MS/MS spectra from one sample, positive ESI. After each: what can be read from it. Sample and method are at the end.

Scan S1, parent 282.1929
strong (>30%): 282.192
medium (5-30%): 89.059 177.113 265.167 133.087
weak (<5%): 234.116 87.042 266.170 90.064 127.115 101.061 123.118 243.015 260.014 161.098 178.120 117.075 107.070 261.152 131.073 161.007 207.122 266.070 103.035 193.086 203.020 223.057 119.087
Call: Ion formula probably C12H28NO6+. A better scan would help confirm this. RT = 143 s.
Annotated peaks: 89.059 = C4H9O2+; 107.070 = C4H11O3+; 207.122 = C9H19O5+ (loss of C3H9NO); 282.192 = precursor

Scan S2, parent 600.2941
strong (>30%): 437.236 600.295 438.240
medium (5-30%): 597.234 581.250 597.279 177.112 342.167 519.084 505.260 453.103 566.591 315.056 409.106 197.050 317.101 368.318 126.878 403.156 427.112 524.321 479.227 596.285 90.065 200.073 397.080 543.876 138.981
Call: Candidate ion formulas, none certain: C29H47NO10P+, score 0.11. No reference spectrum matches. RT = 146 s

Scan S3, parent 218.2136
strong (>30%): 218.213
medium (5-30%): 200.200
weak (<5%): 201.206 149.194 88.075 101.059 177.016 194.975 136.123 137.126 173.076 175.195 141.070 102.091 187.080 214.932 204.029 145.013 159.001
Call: Formula: undetermined. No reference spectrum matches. RT = 197 s

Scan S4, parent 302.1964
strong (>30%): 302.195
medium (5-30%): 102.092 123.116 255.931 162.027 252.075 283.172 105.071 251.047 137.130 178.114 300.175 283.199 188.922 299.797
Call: Ion formula probably C15H28NO5+. A better scan would help confirm this. RT = 89 s

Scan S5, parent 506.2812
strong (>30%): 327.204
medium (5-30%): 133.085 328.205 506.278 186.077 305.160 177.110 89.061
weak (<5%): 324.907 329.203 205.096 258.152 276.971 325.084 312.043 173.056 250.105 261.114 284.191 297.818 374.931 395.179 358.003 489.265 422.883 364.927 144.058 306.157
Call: Ion formula probably C20H44NO13+. Class: Organooxygen compounds. A better scan would help confirm this. RT = 132 s.
Annotated peaks: 327.204 = C17H29NO5+•; 506.278 = precursor

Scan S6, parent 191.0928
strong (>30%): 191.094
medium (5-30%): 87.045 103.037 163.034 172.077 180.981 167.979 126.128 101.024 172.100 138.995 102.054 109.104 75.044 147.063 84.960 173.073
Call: By mass alone: 126.128 C8H16N+, 87.045 C4H7O2+, 75.044 C3H7O2+. Formula: undetermined. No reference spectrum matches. RT = 42 s

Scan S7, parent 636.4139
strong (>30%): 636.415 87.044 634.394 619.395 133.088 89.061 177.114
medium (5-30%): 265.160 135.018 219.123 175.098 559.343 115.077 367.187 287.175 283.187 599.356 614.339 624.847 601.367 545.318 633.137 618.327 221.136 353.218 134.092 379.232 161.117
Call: Ion formula probably C28H62NO14+. This spectrum alone may not be enough to confirm it. RT = 197 s

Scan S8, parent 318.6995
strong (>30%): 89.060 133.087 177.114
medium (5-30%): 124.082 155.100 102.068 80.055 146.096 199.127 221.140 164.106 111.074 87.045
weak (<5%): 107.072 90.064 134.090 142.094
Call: By mass alone: 89.060 C4H9O2+. Possible markers: 89.060 (polyethylene glycol unit). Formula: undetermined. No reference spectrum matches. RT = 179 s

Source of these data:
Species: Homo sapiens
MS platform: maXis
Study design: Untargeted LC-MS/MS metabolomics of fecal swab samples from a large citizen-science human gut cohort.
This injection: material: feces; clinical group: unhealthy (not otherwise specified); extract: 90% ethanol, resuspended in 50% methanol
Study: AmericanGut3K dataset
Accession: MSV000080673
